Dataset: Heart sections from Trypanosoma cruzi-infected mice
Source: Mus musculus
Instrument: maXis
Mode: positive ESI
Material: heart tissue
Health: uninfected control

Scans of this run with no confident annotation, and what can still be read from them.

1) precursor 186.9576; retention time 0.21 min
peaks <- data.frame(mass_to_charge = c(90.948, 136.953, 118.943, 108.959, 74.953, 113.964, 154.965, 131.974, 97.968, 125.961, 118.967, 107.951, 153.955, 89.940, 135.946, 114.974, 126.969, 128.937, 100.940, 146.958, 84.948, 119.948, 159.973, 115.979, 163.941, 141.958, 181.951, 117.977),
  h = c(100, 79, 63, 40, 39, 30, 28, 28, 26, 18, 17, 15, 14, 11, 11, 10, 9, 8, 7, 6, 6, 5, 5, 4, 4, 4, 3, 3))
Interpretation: Likely inorganic or metal-containing ion.

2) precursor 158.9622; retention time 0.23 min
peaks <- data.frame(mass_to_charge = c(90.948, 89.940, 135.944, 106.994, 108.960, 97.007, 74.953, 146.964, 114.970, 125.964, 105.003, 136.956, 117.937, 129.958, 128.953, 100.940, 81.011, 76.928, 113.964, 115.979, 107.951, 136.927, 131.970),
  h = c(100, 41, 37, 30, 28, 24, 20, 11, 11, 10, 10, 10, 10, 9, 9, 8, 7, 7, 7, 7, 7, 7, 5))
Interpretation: Likely inorganic or metal-containing ion. A better scan would help confirm this.

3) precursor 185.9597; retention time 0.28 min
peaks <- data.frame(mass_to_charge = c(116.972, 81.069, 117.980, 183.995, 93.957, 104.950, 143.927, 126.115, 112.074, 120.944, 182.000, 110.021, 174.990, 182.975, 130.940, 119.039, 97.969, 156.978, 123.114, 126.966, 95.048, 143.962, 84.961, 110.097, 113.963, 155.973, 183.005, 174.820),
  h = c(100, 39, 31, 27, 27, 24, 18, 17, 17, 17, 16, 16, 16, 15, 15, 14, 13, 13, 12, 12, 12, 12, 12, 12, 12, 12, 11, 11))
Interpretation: Not annotated.

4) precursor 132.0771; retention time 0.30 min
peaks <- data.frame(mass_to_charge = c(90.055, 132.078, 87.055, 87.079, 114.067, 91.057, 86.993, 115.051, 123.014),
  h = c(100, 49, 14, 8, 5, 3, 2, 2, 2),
  ion = c("C3H8NO2+ (CH2N2 lost)", "precursor", "C3H7N2O+ (CH3NO lost)", NA, "C4H8N3O+ (H2O lost)", NA, NA, NA, NA))
Interpretation: Tentatively Creatine, CN(CC(=O)O)C(=N)N (C4H9N3O2, [M+H]+). Likely class: Carboxylic acids and derivatives. A better scan would help confirm this.
Structure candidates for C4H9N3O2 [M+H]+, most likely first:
Creatine, CN(CC(=O)O)C(=N)N: 0.69
other: 0.31

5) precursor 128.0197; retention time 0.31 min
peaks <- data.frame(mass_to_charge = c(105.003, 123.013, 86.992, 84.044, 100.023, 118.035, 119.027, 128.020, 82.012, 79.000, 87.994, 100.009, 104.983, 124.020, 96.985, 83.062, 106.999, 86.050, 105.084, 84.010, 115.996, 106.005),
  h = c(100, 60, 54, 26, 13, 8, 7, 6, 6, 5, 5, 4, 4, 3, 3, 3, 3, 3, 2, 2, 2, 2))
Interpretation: Likely magnesium adduct ion: MgC3H6NO3+.

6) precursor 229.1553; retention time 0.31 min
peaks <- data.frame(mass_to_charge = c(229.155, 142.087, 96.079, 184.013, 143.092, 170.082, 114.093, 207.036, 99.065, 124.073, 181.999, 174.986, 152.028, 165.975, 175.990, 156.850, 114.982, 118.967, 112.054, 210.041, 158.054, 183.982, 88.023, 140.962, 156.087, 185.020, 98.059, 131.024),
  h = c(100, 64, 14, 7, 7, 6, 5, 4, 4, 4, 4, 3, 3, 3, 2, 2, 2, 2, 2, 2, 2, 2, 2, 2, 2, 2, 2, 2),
  ion = c("precursor", "C7H12NO2+ (C4H9NO lost)", NA, NA, NA, "C8H12NO3+ (C3H9N lost)", "C6H12NO+ (C5H9NO2 lost)", NA, NA, NA, NA, NA, NA, NA, NA, NA, NA, NA, NA, NA, NA, NA, NA, NA, NA, NA, NA, NA))
Interpretation: Tentatively Tmap, CC(C(=O)N1CCCC1C(=O)[O-])[N+](C)(C)C (C11H21N2O3, [M]+). A better scan would help confirm this.
Structure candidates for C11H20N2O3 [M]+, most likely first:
Tmap, CC(C(=O)N1CCCC1C(=O)[O-])[N+](C)(C)C: 0.62
other: 0.38

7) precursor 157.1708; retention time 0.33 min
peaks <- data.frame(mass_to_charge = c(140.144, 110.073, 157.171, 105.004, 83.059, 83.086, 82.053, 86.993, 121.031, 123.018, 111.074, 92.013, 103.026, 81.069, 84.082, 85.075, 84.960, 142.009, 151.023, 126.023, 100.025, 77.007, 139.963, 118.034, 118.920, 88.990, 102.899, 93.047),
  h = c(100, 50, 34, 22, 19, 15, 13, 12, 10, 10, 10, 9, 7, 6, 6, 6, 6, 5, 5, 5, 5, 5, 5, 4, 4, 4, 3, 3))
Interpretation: Tentative composition C9H21N2+. A better scan would help confirm this.

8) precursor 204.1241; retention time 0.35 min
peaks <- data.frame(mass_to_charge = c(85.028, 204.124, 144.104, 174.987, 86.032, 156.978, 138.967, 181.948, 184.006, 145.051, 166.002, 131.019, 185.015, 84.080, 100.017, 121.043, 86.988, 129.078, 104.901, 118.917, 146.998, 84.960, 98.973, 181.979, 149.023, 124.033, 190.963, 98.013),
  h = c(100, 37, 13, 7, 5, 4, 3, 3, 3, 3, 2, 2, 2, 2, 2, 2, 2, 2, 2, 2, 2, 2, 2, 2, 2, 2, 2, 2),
  ion = c("C4H5O2+ (C5H13NO2 lost)", "precursor", NA, NA, NA, NA, NA, NA, NA, NA, NA, NA, NA, NA, NA, NA, NA, NA, NA, NA, NA, NA, NA, NA, NA, NA, NA, NA))
Interpretation: Composition C9H18NO4+; not identified further. A better scan would help confirm this.

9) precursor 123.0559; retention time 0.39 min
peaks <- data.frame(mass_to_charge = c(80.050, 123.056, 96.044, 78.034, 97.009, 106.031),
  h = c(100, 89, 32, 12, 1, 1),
  ion = c("C5H6N+ (HNCO lost)", "precursor", "C5H6NO+ (HCN lost)", "C5H4N+ (CH3NO lost)", NA, NA))
Interpretation: [M+H]+ of C6H6N2O, probably Nicotinamide, NC(=O)c1cccnc1. Likely class: Pyridines and derivatives.
Structure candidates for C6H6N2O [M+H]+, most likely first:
Nicotinamide, NC(=O)c1cccnc1: 0.90
other: 0.10

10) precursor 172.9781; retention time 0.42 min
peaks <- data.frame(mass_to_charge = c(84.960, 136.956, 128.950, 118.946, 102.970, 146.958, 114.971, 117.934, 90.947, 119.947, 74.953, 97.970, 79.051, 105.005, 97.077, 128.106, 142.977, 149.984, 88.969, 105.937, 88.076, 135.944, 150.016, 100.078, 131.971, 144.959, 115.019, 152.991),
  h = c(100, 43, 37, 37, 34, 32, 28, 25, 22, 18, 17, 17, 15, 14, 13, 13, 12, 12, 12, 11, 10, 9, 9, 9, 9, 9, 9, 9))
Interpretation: Precursor loses 2 H2O to 136.956, 3 H2O to 118.946.

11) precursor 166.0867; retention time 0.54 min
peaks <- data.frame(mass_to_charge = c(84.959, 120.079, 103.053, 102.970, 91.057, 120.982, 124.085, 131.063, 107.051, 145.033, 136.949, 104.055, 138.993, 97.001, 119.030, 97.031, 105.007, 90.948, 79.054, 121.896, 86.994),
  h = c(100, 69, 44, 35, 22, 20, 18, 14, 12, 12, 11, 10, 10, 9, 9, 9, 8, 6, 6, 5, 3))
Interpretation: Tentative composition C9H12NO2+. A better scan would help confirm this. Much of the strong signal is not assigned to this ion.

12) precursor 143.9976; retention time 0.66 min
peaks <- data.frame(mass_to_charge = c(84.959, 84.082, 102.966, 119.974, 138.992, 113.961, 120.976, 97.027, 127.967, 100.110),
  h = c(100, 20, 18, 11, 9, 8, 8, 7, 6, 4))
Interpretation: Likely inorganic or metal-containing ion. A better scan would help confirm this.

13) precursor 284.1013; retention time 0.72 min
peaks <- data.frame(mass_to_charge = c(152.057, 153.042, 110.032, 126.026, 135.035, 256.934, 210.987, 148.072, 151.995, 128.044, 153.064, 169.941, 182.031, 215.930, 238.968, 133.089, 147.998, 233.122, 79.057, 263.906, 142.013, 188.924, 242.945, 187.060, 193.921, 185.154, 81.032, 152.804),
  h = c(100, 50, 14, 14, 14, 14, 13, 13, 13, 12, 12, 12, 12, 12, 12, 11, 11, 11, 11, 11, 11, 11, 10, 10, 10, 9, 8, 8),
  ion = c("C5H6N5O+ (C5H8O4 lost)", NA, NA, NA, NA, NA, NA, "C4H10N3O3+ (C6H4N2O2 lost)", NA, "C4H6N3O2+ (C6H8N2O3 lost)", NA, NA, "C5H4N5O3+ (C5H10O2 lost)", NA, NA, NA, NA, NA, NA, NA, NA, NA, NA, NA, NA, NA, NA, NA))
Interpretation: Tentative composition C10H14N5O5+.
Structure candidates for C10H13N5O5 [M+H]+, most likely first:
Guanosine, Nc1nc2c(ncn2C2OC(CO)C(O)C2O)c(=O)[nH]1: 0.26
other: 0.74

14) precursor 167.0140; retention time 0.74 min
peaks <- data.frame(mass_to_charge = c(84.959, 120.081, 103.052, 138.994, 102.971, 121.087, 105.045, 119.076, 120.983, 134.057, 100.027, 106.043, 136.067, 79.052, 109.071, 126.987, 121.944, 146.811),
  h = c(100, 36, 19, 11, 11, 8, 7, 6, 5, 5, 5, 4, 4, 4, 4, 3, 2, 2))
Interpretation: Likely calcium adduct ion: CaC5H7N2O2+. A better scan would help confirm this.

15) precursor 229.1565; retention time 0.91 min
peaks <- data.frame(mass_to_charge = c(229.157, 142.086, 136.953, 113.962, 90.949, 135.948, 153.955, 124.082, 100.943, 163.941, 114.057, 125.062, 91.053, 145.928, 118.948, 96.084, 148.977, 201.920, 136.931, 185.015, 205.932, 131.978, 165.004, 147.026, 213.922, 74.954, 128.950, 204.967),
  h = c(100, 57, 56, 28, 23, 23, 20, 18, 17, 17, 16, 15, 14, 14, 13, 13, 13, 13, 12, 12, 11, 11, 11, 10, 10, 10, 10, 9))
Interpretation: Tentative composition C11H21N2O3+. A better scan would help confirm this. Much of the strong signal is not assigned to this ion.

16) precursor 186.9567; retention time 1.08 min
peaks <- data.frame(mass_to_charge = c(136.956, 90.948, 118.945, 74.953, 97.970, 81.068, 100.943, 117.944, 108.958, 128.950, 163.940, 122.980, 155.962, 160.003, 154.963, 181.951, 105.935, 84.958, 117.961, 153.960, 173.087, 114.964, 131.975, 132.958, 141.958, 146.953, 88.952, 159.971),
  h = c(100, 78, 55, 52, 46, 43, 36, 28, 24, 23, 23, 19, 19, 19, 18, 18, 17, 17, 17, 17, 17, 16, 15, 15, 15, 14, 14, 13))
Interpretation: Likely inorganic or metal-containing ion. A better scan would help confirm this.

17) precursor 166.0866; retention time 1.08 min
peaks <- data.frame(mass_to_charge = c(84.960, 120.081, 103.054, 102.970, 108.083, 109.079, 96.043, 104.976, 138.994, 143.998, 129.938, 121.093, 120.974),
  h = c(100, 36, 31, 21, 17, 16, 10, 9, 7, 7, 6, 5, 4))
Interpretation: Tentative composition C9H12NO2+. A better scan would help confirm this. Much of the strong signal is not assigned to this ion.

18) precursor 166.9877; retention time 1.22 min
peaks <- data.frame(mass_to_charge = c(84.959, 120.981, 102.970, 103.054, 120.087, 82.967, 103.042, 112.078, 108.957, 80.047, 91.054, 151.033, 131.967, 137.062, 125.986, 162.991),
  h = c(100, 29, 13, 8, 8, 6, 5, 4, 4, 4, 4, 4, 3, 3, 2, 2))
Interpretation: Likely inorganic or metal-containing ion.

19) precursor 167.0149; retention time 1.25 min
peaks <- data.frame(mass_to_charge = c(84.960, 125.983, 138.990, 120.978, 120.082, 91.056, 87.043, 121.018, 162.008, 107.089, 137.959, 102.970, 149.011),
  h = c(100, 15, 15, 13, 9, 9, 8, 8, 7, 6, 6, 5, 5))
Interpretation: Likely inorganic or metal-containing ion.
